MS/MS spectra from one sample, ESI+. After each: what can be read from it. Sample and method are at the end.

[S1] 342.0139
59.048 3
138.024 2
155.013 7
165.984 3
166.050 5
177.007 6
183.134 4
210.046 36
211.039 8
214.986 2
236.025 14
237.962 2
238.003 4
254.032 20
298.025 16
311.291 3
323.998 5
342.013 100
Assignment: Precursor loses CO2 to 298.025. Low-mass fragments fit 59.048 C3H7O+. No confident formula. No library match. RT = 1569 s

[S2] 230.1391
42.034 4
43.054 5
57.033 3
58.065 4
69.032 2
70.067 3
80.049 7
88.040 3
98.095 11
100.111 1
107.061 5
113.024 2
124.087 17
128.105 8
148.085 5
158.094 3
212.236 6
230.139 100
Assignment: The ion is C12H16N5+. Class: Diazines. This scan alone may not settle the call. Confidence 0.92. RT = 1504 s.
Assigned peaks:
- 42.034 C2H4N+
- 43.054 C3H7+
- 58.065 C3H8N+
- 80.049 C5H6N+
- 98.095 C6H12N+
- 107.061 C6H7N2+
- 124.087 C6H10N3+
- 230.139 C12H16N5+ precursor

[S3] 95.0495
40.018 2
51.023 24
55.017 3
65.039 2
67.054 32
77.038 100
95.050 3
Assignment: [M+H]+ of C6H6O, probably Phenol, Oc1ccccc1. Class: Phenols. Confidence 0.74. RT = 1516 s.
Assigned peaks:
- 51.023 C4H3+
- 67.054 C5H7+
- 77.038 C6H5+ phenyl
- 95.050 C6H7O+ precursor
Possible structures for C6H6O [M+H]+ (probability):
- Phenol, Oc1ccccc1 74%
- something else 26%

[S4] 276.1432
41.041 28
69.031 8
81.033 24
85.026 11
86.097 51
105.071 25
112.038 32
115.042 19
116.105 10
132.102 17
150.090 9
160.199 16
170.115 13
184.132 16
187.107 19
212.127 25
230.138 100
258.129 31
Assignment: Best ion formula, uncertain: C12H22NO6+. Class: Carboxylic acids and derivatives. Confidence 0.59. RT = 1483 s.
Assigned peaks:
- 81.033 C5H5O+
- 86.097 C5H12N+
- 105.071 C8H9+
- 112.038 C5H6NO2+
- 115.042 C8H5N+•
- 132.102 C6H14NO2+
- 184.132 C10H18NO2+
- 212.127 C11H18NO3+
- 230.138 C11H20NO4+

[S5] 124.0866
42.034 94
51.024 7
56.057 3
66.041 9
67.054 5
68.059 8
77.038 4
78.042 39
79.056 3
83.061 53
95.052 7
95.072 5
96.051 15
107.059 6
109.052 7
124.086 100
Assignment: Best ion formula, uncertain: C6H10N3+. May be an in-source fragment. Confidence 0.76. RT = 1494 s.
Assigned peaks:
- 42.034 C2H4N+
- 51.024 C4H3+
- 67.054 C5H7+
- 83.061 C4H7N2+
- 124.086 C6H10N3+ precursor

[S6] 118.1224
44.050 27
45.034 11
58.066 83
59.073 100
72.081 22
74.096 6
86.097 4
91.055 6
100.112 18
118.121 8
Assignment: [M+H]+ of C6H15NO, probably N,N-Diethylethanolamine, CCN(CC)CCO. Class: Organonitrogen compounds. Confidence 0.80. RT = 1503 s.
Assigned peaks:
- 44.050 C2H6N+
- 45.034 C2H5O+
- 58.066 C3H8N+
- 72.081 C4H10N+
- 74.096 C4H12N+
- 100.112 C6H14N+
- 118.121 C6H16NO+ precursor
Possible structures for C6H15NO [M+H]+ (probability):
- N,N-Diethylethanolamine, CCN(CC)CCO 80%
- something else 20%

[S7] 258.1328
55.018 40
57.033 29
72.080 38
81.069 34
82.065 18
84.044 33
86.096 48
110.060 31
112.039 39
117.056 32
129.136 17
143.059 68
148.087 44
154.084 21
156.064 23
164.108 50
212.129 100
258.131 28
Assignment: Likely formula C12H19NO5 ([M+H]+, ion C12H20NO5+). Confidence 0.79. RT = 1546 s.
Assigned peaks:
- 55.018 C3H3O+
- 57.033 C3H5O+
- 72.080 C4H10N+
- 81.069 C6H9+
- 82.065 C5H8N+
- 84.044 C4H6NO+
- 86.096 C5H12N+
- 110.060 C6H8NO+
- 112.039 C5H6NO2+
- 148.087 C10H12O+•
- 164.108 C10H14NO+
- 212.129 C11H18NO3+
- 258.131 C12H20NO5+ precursor

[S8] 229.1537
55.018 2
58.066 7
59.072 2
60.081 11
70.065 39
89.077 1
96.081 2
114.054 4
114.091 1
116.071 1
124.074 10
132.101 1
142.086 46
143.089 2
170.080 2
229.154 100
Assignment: [M]+ of C11H21N2O3, probably Tmap, CC(C(=O)N1CCCC1C(=O)[O-])[N+](C)(C)C. Class: Carboxylic acids and derivatives. Confidence 0.70. RT = 1443 s.
Assigned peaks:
- 55.018 C3H3O+
- 58.066 C3H8N+
- 60.081 C3H10N+ protonated trimethylamine
- 70.065 C4H8N+ pyrrolinium (proline/pyrrolidine immonium)
- 96.081 C6H10N+
- 114.054 C5H8NO2+
- 142.086 C7H12NO2+
- 229.154 C11H21N2O3+ precursor
Possible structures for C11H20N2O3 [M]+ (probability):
- Tmap, CC(C(=O)N1CCCC1C(=O)[O-])[N+](C)(C)C 70%
- something else 30%

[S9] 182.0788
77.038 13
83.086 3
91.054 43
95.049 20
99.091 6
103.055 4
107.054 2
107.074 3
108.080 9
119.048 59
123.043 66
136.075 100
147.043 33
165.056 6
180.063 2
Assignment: Best ion formula, uncertain: C7H13NNaO3+. This ion alone may not settle the call. Confidence 0.58. RT = 1468 s.
Assigned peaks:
- 77.038 C6H5+
- 91.054 C7H7+
- 95.049 C6H7O+
- 108.080 C7H10N+
- 119.048 C6H8NaO+
- 123.043 C7H7O2+

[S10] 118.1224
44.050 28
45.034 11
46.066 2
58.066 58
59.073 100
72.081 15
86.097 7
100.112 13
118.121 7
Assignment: [M+H]+ of C6H15NO, probably N,N-Diethylethanolamine, CCN(CC)CCO. Class: Organonitrogen compounds. Confidence 0.80. RT = 1537 s.
Assigned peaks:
- 44.050 C2H6N+
- 45.034 C2H5O+
- 58.066 C3H8N+
- 72.081 C4H10N+
- 86.097 C5H12N+
- 100.112 C6H14N+
- 118.121 C6H16NO+ precursor
Possible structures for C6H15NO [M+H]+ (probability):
- N,N-Diethylethanolamine, CCN(CC)CCO 80%
- something else 20%

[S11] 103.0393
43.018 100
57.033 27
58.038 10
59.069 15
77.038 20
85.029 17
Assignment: [M+H]+ of C4H6O3; best candidate, uncertain: Acetoacetic acid, CC(=O)CC(=O)O. Confidence 0.60. RT = 1433 s.
Assigned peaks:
- 43.018 C2H3O+
- 57.033 C3H5O+
- 85.029 C4H5O2+
Possible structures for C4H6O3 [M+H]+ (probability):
- Acetoacetic acid, CC(=O)CC(=O)O 60%
- something else 40%

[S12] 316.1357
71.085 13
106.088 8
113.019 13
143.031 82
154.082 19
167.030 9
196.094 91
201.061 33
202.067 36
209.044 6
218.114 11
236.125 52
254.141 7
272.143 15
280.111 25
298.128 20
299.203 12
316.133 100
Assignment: Tentative formulas, best first: C12H23NNaO7+ (score 0.75, explains 63%). The first would be C12H23NO7 as [M+Na]+. If C12H23NNaO7+: assigned ions: 298.128 C12H21NNaO6+, 236.125 C11H19NNaO3+, 202.067 C6H13NNaO5+, 196.094 C8H15NNaO3+, 167.030 C6H8NaO4+, 143.031 C4H8NaO4+, 71.085 C5H11+. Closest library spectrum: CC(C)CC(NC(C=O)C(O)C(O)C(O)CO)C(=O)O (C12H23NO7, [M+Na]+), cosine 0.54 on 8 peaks; too weak to name it. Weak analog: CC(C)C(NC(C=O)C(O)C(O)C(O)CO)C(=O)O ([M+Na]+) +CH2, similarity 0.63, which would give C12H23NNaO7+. RT = 1511 s

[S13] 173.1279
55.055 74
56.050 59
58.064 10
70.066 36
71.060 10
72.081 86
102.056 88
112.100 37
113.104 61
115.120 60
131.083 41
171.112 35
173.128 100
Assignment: Likely formula C8H16N2O2 ([M+H]+, ion C8H17N2O2+). Confidence 0.99. RT = 1435 s.
Assigned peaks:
- 55.055 C4H7+
- 56.050 C3H6N+
- 58.064 C3H8N+
- 70.066 C4H8N+
- 71.060 C3H7N2+
- 72.081 C4H10N+
- 173.128 C8H17N2O2+ precursor
Possible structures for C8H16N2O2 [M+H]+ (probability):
- 2-(2-ethylpiperazin-1-yl)acetic acid, CCC1CNCCN1CC(=O)O 16%
- something else 84%

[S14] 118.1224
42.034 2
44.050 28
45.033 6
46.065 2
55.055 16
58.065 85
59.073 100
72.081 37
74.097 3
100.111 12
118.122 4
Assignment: [M+H]+ of C6H15NO, probably N,N-Diethylethanolamine, CCN(CC)CCO. Class: Organonitrogen compounds. Confidence 0.80. RT = 1430 s.
Assigned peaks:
- 44.050 C2H6N+
- 45.033 C2H5O+
- 55.055 C4H7+
- 58.065 C3H8N+
- 72.081 C4H10N+
- 100.111 C6H14N+
- 118.122 C6H16NO+ precursor
Possible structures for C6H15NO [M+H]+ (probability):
- N,N-Diethylethanolamine, CCN(CC)CCO 80%
- something else 20%

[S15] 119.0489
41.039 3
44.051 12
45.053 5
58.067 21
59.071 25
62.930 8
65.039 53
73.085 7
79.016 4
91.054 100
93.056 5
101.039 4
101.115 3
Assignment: The ion is C8H7O+. Confidence 0.99. RT = 1474 s.
Assigned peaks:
- 65.039 C5H5+
- 91.054 C7H7+
Possible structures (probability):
- Phenylacetic acid, O=C(O)Cc1ccccc1 as [M+H-H2O]+ 30%
- Benzofuran, c1ccc2occc2c1 as [M+H]+ 14%
- something else 56%

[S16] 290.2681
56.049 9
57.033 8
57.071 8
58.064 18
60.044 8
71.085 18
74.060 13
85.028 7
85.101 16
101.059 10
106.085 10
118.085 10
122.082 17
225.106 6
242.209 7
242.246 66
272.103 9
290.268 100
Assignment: [M+H]+ of C16H35NO3; a weak lead is N,N-bis(2-hydroxyethyl)dodecan-1-amine oxide, CCCCCCCCCCCC[N+]([O-])(CCO)CCO or something close to it. Confidence 0.51. RT = 1474 s.
Assigned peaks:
- 56.049 C3H6N+
- 57.033 C3H5O+
- 57.071 C4H9+
- 58.064 C3H8N+
- 60.044 C2H6NO+
- 71.085 C5H11+
- 74.060 C3H8NO+
- 85.028 C4H5O2+
- 85.101 C6H13+
- 101.059 C5H9O2+
- 118.085 C5H12NO2+
- 122.082 C4H12NO3+
- 242.246 C15H32NO+
- 290.268 C16H36NO3+ precursor
Possible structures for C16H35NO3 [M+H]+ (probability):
- N,N-bis(2-hydroxyethyl)dodecan-1-amine oxide, CCCCCCCCCCCC[N+]([O-])(CCO)CCO 51%
- something else 49%

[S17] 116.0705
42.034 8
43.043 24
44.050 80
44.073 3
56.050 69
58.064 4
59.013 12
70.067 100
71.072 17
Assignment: The ion is C5H10NO2+. Confidence 1.00. RT = 1536 s.
Assigned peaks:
- 42.034 C2H4N+
- 44.050 C2H6N+
- 56.050 C3H6N+
- 59.013 C2H3O2+

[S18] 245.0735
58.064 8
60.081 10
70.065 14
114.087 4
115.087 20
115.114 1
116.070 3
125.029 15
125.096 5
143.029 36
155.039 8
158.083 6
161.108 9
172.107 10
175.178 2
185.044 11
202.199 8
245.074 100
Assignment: Low-mass fragments fit 116.070 C5H10NO2+, 115.087 C5H11N2O+, 60.081 C3H10N+, 58.064 C3H8N+. No confident formula. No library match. RT = 1475 s

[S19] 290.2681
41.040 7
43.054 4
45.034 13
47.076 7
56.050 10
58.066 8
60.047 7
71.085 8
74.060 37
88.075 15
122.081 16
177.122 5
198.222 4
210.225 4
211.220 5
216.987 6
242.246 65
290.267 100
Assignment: Likely formula C16H35NO3 ([M+H]+, ion C16H36NO3+). Class: Organonitrogen compounds. Confidence 0.75. RT = 1543 s.
Assigned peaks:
- 41.040 C3H5+
- 43.054 C3H7+
- 45.034 C2H5O+
- 56.050 C3H6N+
- 58.066 C3H8N+
- 71.085 C5H11+
- 74.060 C3H8NO+
- 88.075 C4H10NO+
- 122.081 C4H12NO3+
- 198.222 C13H28N+
- 242.246 C15H32NO+
- 290.267 C16H36NO3+ precursor
Possible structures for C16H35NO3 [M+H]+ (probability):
- N,N-bis(2-hydroxyethyl)dodecan-1-amine oxide, CCCCCCCCCCCC[N+]([O-])(CCO)CCO 37%
- something else 63%

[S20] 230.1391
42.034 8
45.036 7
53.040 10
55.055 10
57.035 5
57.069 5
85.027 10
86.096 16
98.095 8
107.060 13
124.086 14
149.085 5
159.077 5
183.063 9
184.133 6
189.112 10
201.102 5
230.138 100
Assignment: The ion is C12H16N5+. This scan alone may not settle the call. RT = 1541 s

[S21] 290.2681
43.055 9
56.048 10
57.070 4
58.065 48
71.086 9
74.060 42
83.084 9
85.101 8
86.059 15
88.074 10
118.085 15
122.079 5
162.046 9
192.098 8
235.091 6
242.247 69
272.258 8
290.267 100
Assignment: [M+H]+ of C16H35NO3; a weak lead is N,N-bis(2-hydroxyethyl)dodecan-1-amine oxide, CCCCCCCCCCCC[N+]([O-])(CCO)CCO or something close to it. Class: Organonitrogen compounds. Confidence 0.51. RT = 1425 s.
Assigned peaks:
- 43.055 C3H7+
- 57.070 C4H9+
- 58.065 C3H8N+
- 71.086 C5H11+
- 74.060 C3H8NO+
- 85.101 C6H13+
- 86.059 C4H8NO+
- 242.247 C15H32NO+
- 272.258 C16H34NO2+
- 290.267 C16H36NO3+ precursor
Possible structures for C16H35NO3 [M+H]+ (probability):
- N,N-bis(2-hydroxyethyl)dodecan-1-amine oxide, CCCCCCCCCCCC[N+]([O-])(CCO)CCO 30%
- something else 70%

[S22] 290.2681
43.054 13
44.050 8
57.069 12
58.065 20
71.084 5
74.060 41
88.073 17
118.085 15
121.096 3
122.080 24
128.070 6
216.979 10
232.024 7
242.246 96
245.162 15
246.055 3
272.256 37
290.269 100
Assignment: [M+H]+ of C16H35NO3; a weak lead is N,N-bis(2-hydroxyethyl)dodecan-1-amine oxide, CCCCCCCCCCCC[N+]([O-])(CCO)CCO or something close to it. Class: Organonitrogen compounds. Confidence 0.51. RT = 1507 s.
Assigned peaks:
- 43.054 C3H7+
- 44.050 C2H6N+
- 57.069 C4H9+
- 58.065 C3H8N+
- 74.060 C3H8NO+
- 118.085 C5H12NO2+
- 122.080 C4H12NO3+
- 242.246 C15H32NO+
- 290.269 C16H36NO3+ precursor
Possible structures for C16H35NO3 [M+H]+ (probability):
- N,N-bis(2-hydroxyethyl)dodecan-1-amine oxide, CCCCCCCCCCCC[N+]([O-])(CCO)CCO 29%
- something else 71%

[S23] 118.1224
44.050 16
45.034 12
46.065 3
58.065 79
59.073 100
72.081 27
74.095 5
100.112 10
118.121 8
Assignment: [M+H]+ of C6H15NO, probably N,N-Diethylethanolamine, CCN(CC)CCO. Class: Organonitrogen compounds. Confidence 0.80. RT = 1466 s.
Assigned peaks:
- 44.050 C2H6N+
- 45.034 C2H5O+
- 58.065 C3H8N+
- 72.081 C4H10N+
- 74.095 C4H12N+
- 100.112 C6H14N+
- 118.121 C6H16NO+ precursor
Possible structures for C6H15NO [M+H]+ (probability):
- N,N-Diethylethanolamine, CCN(CC)CCO 80%
- something else 20%

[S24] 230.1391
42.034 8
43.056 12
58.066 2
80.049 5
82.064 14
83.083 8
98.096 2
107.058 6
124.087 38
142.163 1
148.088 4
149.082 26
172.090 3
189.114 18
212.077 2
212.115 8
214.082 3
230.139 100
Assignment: The ion is C12H16N5+. Class: Diazines. This scan alone may not settle the call. Confidence 0.92. RT = 1472 s.
Assigned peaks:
- 42.034 C2H4N+
- 58.066 C3H8N+
- 80.049 C5H6N+
- 98.096 C6H12N+
- 124.087 C6H10N3+
- 149.082 C7H9N4+
- 189.114 C10H13N4+
- 230.139 C12H16N5+ precursor

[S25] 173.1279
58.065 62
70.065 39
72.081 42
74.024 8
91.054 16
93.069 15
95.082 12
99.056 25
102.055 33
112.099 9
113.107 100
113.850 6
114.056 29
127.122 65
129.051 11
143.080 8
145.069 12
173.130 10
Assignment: Likely formula C8H16N2O2 ([M+H]+, ion C8H17N2O2+). Confidence 0.79. RT = 1480 s.
Assigned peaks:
- 58.065 C3H8N+
- 70.065 C4H8N+
- 72.081 C4H10N+
- 74.024 C2H4NO2+
- 91.054 C7H7+
- 93.069 C7H9+
- 99.056 C4H7N2O+
- 102.055 C4H8NO2+
- 113.107 C6H13N2+
- 114.056 C5H8NO2+
- 127.122 C7H15N2+
- 143.080 C6H11N2O2+
- 173.130 C8H17N2O2+ precursor

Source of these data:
Species: Homo sapiens
Instrument: 6545 Q-TOF LC/MS
Run details: dose: 10 uL injection
Dataset: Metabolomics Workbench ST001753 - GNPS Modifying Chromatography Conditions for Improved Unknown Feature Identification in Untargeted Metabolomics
Tags: GNPS
